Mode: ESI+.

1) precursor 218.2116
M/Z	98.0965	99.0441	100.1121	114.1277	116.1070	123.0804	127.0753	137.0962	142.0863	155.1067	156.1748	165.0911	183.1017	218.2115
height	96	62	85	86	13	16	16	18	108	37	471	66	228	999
[M+H]+ of C12H27NO2; a weak lead is 2-[2-(dibutylamino)ethoxy]ethanol, CCCCN(CCCC)CCOCCO or something close to it. Estimated probability 0.50. Eluted at 3.6 min.
Annotated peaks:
  98.0965: C6H12N+
  100.1121: C6H14N+
  114.1277: C7H16N+
  156.1748: C10H22N+ (C2H6O2 lost)
  218.2115: C12H28NO2+ (precursor)
Chance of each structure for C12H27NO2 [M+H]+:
  0.22 2-[2-(dibutylamino)ethoxy]ethanol, CCCCN(CCCC)CCOCCO
  0.78 other

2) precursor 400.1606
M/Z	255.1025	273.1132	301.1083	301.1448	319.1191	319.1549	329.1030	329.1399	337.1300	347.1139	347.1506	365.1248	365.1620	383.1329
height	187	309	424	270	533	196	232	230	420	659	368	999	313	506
C18H26NO9+; most likely C18H22O9 as [M+NH4]+. No structure assigned. Eluted at 3.7 min.

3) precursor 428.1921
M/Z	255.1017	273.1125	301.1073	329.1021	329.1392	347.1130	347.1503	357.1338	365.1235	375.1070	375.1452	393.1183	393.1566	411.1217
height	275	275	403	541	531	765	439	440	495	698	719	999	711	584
C20H30NO9+; most likely C20H26O9 as [M+NH4]+. No structure assigned. Estimated probability 0.96. Eluted at 3.7 min.
Annotated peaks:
  301.1073: C17H17O5+
  329.1021: C18H17O6+ (C2H13NO3 lost)
  329.1392: C19H21O5+ (CH9NO4 lost)
  347.1130: C18H19O7+ (C2H11NO2 lost)
  347.1503: C19H23O6+ (CH7NO3 lost)
  357.1338: C20H21O6+ (H9NO3 lost)
  365.1235: C18H21O8+ (C2H9NO lost)
  375.1452: C20H23O7+ (2 H2O + NH3 lost)

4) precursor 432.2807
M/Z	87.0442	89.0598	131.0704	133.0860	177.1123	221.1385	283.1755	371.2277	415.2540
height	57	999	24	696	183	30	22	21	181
[M+NH4]+ of C18H38O10, probably Nonaethylene glycol, OCCOCCOCCOCCOCCOCCOCCOCCOCCO. Estimated probability 0.88. Eluted at 3.8 min.
Annotated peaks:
  87.0442: C4H7O2+
  89.0598: C4H9O2+
  133.0860: C6H13O3+
  177.1123: C8H17O4+
  415.2540: C18H39O10+ (NH3 lost)
Chance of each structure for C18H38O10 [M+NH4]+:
  0.88 Nonaethylene glycol, OCCOCCOCCOCCOCCOCCOCCOCCOCCO
  0.12 other

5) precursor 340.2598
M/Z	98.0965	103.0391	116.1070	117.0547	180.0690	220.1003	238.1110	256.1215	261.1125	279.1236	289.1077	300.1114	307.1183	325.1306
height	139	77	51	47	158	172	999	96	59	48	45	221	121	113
The ion is C18H34N3O3+. A better scan would help confirm this. Much of the strong signal is not assigned to this ion. Eluted at 3.8 min.

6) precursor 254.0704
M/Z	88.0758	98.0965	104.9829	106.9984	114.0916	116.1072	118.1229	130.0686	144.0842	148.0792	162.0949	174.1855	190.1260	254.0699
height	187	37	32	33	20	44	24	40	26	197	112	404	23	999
By mass alone: 118.1229 C6H16NO+, 116.1072 C6H14NO+, 114.0916 C6H12NO+, 98.0965 C6H12N+, 88.0758 C4H10NO+. Eluted at 3.8 min.

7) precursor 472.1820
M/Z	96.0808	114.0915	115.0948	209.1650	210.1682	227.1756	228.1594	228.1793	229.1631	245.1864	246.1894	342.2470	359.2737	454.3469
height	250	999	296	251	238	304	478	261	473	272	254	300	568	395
The ion is C21H30NO11+. Eluted at 3.9 min.

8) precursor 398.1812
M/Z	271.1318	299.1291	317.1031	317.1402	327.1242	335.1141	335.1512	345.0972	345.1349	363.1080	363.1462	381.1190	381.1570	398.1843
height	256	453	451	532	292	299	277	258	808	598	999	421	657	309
The ion is C19H28NO8+. A better scan would help confirm this. Eluted at 3.9 min.

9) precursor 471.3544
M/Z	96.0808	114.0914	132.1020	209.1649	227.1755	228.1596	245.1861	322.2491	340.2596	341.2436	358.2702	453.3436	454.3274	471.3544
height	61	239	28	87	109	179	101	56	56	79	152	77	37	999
[M+H]+ of C24H46N4O5; best candidate, uncertain: NCCCCCC(=O)NCCCCCC(=O)NCCCCCC(=O)NCCCCCC(=O)O. Estimated probability 0.60. Eluted at 3.9 min.
Annotated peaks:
  96.0808: C6H10N+
  114.0914: C6H12NO+
  132.1020: C6H14NO2+
  209.1649: C12H21N2O+
  227.1755: C12H23N2O2+
  228.1596: C12H22NO3+
  245.1861: C12H25N2O3+
  322.2491: C18H32N3O2+
  340.2596: C18H34N3O3+
  341.2436: C18H33N2O4+
  358.2702: C18H36N3O4+
  453.3436: C24H45N4O4+ (H2O lost)
  454.3274: C24H44N3O5+ (NH3 lost)
  471.3544: C24H47N4O5+ (precursor)
Chance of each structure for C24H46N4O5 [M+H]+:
  0.60 NCCCCCC(=O)NCCCCCC(=O)NCCCCCC(=O)NCCCCCC(=O)O
  0.40 other

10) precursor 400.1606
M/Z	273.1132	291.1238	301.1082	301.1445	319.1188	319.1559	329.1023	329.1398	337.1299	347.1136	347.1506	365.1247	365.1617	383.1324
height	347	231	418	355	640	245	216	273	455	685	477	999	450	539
C18H26NO9+; most likely C18H22O9 as [M+NH4]+. No structure assigned. Estimated probability 0.99. Eluted at 3.9 min.
Annotated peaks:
  273.1132: C16H17O4+
  291.1238: C16H19O5+
  301.1082: C17H17O5+ (CH9NO4 lost)
  319.1188: C17H19O6+ (CH7NO3 lost)
  329.1023: C18H17O6+ (H9NO3 lost)
  347.1136: C18H19O7+ (2 H2O + NH3 lost)

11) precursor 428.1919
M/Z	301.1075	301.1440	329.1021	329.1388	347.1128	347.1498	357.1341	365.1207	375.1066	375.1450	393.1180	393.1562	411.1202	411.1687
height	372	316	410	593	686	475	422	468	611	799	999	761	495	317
C20H30NO9+; most likely C20H26O9 as [M+NH4]+. No structure assigned. Estimated probability 0.96. Eluted at 3.9 min.
Annotated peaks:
  301.1075: C17H17O5+
  301.1440: C18H21O4+
  329.1021: C18H17O6+ (C2H13NO3 lost)
  329.1388: C19H21O5+ (CH9NO4 lost)
  347.1128: C18H19O7+ (C2H11NO2 lost)
  347.1498: C19H23O6+ (CH7NO3 lost)
  357.1341: C20H21O6+ (H9NO3 lost)
  375.1450: C20H23O7+ (2 H2O + NH3 lost)

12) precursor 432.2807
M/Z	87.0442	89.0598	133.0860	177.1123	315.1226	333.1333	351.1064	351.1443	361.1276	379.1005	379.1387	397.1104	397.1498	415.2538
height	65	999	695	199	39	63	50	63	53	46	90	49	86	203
Likely Nonaethylene glycol, OCCOCCOCCOCCOCCOCCOCCOCCOCCO or a close isomer (C18H38O10, [M+NH4]+). Estimated probability 0.85. Eluted at 3.9 min.
Annotated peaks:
  87.0442: C4H7O2+
  89.0598: C4H9O2+
  133.0860: C6H13O3+
  177.1123: C8H17O4+
  415.2538: C18H39O10+ (NH3 lost)
Chance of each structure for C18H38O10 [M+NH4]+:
  0.47 Nonaethylene glycol, OCCOCCOCCOCCOCCOCCOCCOCCOCCO
  0.53 other

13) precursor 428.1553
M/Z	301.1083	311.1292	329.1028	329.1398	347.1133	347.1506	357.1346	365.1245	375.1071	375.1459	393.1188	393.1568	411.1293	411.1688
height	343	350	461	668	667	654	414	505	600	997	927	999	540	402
The ion is C19H26NO10+. Estimated probability 0.99. Eluted at 4.0 min.
Annotated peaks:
  301.1083: C17H17O5+
  329.1028: C18H17O6+ (CH9NO4 lost)
  347.1133: C18H19O7+ (CH7NO3 lost)
  365.1245: C18H21O8+ (CH5NO2 lost)
  375.1071: C19H19O8+ (2 H2O + NH3 lost)
  393.1188: C19H21O9+ (H2O + NH3 lost)
  411.1293: C19H23O10+ (NH3 lost)

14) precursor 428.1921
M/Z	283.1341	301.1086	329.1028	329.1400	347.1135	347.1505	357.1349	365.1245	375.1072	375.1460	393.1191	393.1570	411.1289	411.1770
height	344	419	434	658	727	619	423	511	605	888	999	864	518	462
The ion is C20H30NO9+. Eluted at 4.0 min.

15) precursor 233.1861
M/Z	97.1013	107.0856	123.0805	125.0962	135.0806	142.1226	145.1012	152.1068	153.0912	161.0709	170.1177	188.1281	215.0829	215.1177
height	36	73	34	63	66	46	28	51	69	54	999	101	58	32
C11H25N2O3+; most likely C11H21NO3 as [M+NH4]+. No structure assigned. Estimated probability 0.85. Eluted at 4.1 min.
Annotated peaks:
  107.0856: C8H11+
  125.0962: C8H13O+
  142.1226: C8H16NO+ (C3H9NO2 lost)
  152.1068: C9H14NO+ (C2H11NO2 lost)
  170.1177: C9H16NO2+ (C2H9NO lost)
  188.1281: C9H18NO3+ (C2H7N lost)
Chance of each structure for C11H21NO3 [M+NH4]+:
  0.11 ethyl 9-amino-9-oxononanoate, CCOC(=O)CCCCCCCC(N)=O
  0.89 other

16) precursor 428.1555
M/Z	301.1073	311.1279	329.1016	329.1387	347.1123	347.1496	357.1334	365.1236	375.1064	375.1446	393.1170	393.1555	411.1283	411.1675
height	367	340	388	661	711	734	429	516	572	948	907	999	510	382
C19H26NO10+; most likely C19H22O10 as [M+NH4]+. No structure assigned. Estimated probability 0.91. Eluted at 4.1 min.
Annotated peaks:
  301.1073: C17H17O5+
  329.1016: C18H17O6+ (CH9NO4 lost)
  347.1123: C18H19O7+ (CH7NO3 lost)
  365.1236: C18H21O8+ (CH5NO2 lost)
  411.1283: C19H23O10+ (NH3 lost)

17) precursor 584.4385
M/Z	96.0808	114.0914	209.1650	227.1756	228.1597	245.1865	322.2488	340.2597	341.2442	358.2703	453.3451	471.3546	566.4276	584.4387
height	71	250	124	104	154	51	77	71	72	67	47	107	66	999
[M+H]+ of C30H57N5O6, probably NCCCCCC(=O)NCCCCCC(=O)NCCCCCC(=O)NCCCCCC(=O)NCCCCCC(=O)O. Estimated probability 0.80. Eluted at 4.1 min.
Annotated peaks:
  96.0808: C6H10N+
  114.0914: C6H12NO+
  209.1650: C12H21N2O+
  227.1756: C12H23N2O2+
  228.1597: C12H22NO3+
  245.1865: C12H25N2O3+
  322.2488: C18H32N3O2+
  340.2597: C18H34N3O3+
  341.2442: C18H33N2O4+
  358.2703: C18H36N3O4+
  471.3546: C24H47N4O5+
  566.4276: C30H56N5O5+ (H2O lost)
  584.4387: C30H58N5O6+ (precursor)
Chance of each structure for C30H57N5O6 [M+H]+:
  0.80 NCCCCCC(=O)NCCCCCC(=O)NCCCCCC(=O)NCCCCCC(=O)NCCCCCC(=O)O
  0.20 other

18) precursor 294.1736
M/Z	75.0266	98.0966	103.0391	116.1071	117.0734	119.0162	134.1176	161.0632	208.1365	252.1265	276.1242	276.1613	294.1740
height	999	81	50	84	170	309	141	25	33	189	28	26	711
Best ion formula, uncertain: C13H28NO4S+. A better scan would help confirm this. Estimated probability 0.74. Eluted at 4.1 min.
Annotated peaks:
  75.0266: C3H7S+
  98.0966: C6H12N+
  103.0391: C4H7O3+
  116.1071: C6H14NO+
  117.0734: C6H13S+
  119.0162: C4H7O2S+
  134.1176: C6H16NO2+
  252.1265: C10H22NO4S+ (C3H6 lost)
  294.1740: C13H28NO4S+ (precursor)

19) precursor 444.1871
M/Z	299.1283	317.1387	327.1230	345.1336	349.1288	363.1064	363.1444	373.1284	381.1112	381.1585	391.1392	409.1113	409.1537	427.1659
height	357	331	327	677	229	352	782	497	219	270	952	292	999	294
C20H30NO10+; most likely C20H26O10 as [M+NH4]+. No structure assigned. Estimated probability 0.97. Eluted at 4.2 min.
Annotated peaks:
  299.1283: C18H19O4+
  317.1387: C18H21O5+
  327.1230: C19H19O5+
  345.1336: C19H21O6+ (CH9NO4 lost)
  349.1288: C18H21O7+ (C2H9NO3 lost)
  363.1444: C19H23O7+ (CH7NO3 lost)
  373.1284: C20H21O7+ (H9NO3 lost)
  391.1392: C20H23O8+ (2 H2O + NH3 lost)

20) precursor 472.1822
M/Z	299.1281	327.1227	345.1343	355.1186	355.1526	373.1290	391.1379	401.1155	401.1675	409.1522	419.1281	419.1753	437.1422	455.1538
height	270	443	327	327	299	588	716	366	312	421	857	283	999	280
The ion is C21H30NO11+. Estimated probability 1.00. Eluted at 4.2 min.
Annotated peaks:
  299.1281: C18H19O4+
  327.1227: C19H19O5+
  345.1343: C19H21O6+
  355.1186: C20H19O6+
  373.1290: C20H21O7+ (CH9NO4 lost)
  391.1379: C20H23O8+ (CH7NO3 lost)
  401.1675: C18H27NO9+•
  455.1538: C21H27O11+ (NH3 lost)

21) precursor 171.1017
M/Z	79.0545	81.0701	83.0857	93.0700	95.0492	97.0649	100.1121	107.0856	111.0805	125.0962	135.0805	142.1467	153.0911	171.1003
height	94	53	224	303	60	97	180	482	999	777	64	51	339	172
C9H15O3+; most likely C9H14O3 as [M+H]+. No structure assigned. Likely class: Lactones. Estimated probability 0.89. Eluted at 4.2 min.
Annotated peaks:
  79.0545: C6H7+ (C3H8O3 lost)
  81.0701: C6H9+ (C3H6O3 lost)
  83.0857: C6H11+ (C3H4O3 lost)
  93.0700: C7H9+ (C2H6O3 lost)
  95.0492: C6H7O+ (C3H8O2 lost)
  97.0649: C6H9O+ (C3H6O2 lost)
  107.0856: C8H11+ (CH2O2 + H2O lost)
  111.0805: C7H11O+ (C2H4O2 lost)
  125.0962: C8H13O+ (CH2O2 lost)
  135.0805: C9H11O+ (2 H2O lost)
  153.0911: C9H13O2+ (H2O lost)
  171.1003: C9H15O3+ (precursor)

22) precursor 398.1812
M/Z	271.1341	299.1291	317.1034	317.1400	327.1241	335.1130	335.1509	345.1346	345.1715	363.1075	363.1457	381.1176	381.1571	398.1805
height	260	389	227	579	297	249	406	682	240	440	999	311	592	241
C19H28NO8+; most likely C19H24O8 as [M+NH4]+. No structure assigned. Eluted at 4.3 min.

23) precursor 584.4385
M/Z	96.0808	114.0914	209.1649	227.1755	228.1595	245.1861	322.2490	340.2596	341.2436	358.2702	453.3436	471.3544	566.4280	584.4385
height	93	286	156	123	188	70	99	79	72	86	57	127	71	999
[M+H]+ of C30H57N5O6, probably NCCCCCC(=O)NCCCCCC(=O)NCCCCCC(=O)NCCCCCC(=O)NCCCCCC(=O)O. Estimated probability 0.80. Eluted at 4.3 min.
Annotated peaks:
  96.0808: C6H10N+
  114.0914: C6H12NO+
  209.1649: C12H21N2O+
  227.1755: C12H23N2O2+
  228.1595: C12H22NO3+
  245.1861: C12H25N2O3+
  322.2490: C18H32N3O2+
  340.2596: C18H34N3O3+
  341.2436: C18H33N2O4+
  358.2702: C18H36N3O4+
  453.3436: C24H45N4O4+
  471.3544: C24H47N4O5+
  566.4280: C30H56N5O5+ (H2O lost)
  584.4385: C30H58N5O6+ (precursor)
Chance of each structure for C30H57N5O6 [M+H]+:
  0.80 NCCCCCC(=O)NCCCCCC(=O)NCCCCCC(=O)NCCCCCC(=O)NCCCCCC(=O)O
  0.20 other

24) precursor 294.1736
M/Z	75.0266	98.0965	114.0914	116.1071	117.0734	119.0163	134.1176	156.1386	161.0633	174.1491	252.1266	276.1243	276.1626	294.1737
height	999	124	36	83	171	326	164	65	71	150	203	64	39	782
Best ion formula, uncertain: C13H28NO4S+. Estimated probability 0.75. Eluted at 4.3 min.
Annotated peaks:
  75.0266: C3H7S+
  98.0965: C6H12N+
  116.1071: C6H14NO+
  117.0734: C6H13S+
  119.0163: C4H7O2S+
  134.1176: C6H16NO2+
  156.1386: C9H18NO+
  161.0633: C7H13O2S+
  174.1491: C9H20NO2+
  252.1266: C10H22NO4S+ (C3H6 lost)
  294.1737: C13H28NO4S+ (precursor)

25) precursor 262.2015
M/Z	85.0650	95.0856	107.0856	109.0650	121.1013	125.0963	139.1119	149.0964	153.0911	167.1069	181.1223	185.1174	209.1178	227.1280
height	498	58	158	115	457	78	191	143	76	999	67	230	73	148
C13H28NO4+; most likely C13H24O4 as [M+NH4]+. No structure assigned. Estimated probability 0.79. Eluted at 4.3 min.
Annotated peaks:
  85.0650: C5H9O+
  95.0856: C7H11+
  107.0856: C8H11+
  109.0650: C7H9O+
  121.1013: C9H13+
  125.0963: C8H13O+
  139.1119: C9H15O+
  149.0964: C10H13O+
  167.1069: C10H15O2+ (C3H13NO2 lost)
  181.1223: C11H17O2+ (C2H11NO2 lost)
  185.1174: C10H17O3+ (C3H11NO lost)

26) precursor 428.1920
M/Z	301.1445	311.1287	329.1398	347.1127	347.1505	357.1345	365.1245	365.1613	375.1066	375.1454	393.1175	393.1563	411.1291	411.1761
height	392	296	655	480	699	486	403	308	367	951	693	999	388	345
C20H30NO9+; most likely C20H26O9 as [M+NH4]+. No structure assigned. Eluted at 4.4 min.

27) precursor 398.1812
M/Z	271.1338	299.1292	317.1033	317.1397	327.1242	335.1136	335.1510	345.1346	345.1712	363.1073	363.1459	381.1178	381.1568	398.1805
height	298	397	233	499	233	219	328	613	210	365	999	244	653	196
C19H28NO8+; most likely C19H24O8 as [M+NH4]+. No structure assigned. Eluted at 4.4 min.

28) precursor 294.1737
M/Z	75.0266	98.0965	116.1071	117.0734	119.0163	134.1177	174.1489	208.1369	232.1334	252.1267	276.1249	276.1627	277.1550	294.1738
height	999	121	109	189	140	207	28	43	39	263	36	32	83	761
Best ion formula, uncertain: C13H28NO4S+. Estimated probability 0.75. Eluted at 4.5 min.
Annotated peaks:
  75.0266: C3H7S+
  98.0965: C6H12N+
  116.1071: C6H14NO+
  117.0734: C6H13S+
  119.0163: C4H7O2S+
  134.1177: C6H16NO2+
  208.1369: C9H22NO2S+ (C4H6O2 lost)
  252.1267: C10H22NO4S+ (C3H6 lost)
  294.1738: C13H28NO4S+ (precursor)

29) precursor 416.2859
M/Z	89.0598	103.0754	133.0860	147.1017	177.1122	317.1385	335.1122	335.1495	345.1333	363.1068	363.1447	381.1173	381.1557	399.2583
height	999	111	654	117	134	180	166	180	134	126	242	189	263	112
Best ion formula, uncertain: C18H42NO9+. Estimated probability 0.57. Eluted at 4.5 min.
Annotated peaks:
  89.0598: C4H9O2+
  103.0754: C5H11O2+
  133.0860: C6H13O3+
  147.1017: C7H15O3+
  177.1122: C8H17O4+
  399.2583: C18H39O9+ (NH3 lost)

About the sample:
Source given for the study: environmental samples
Instrument: Q Exactive
Study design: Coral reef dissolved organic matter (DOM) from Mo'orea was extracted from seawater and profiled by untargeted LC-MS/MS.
Material: seawater DOM (PPL extract)
Setting: coral reef, Mo'orea
Method: Q Exactive LC-MS/MS, PPL extract
Dataset: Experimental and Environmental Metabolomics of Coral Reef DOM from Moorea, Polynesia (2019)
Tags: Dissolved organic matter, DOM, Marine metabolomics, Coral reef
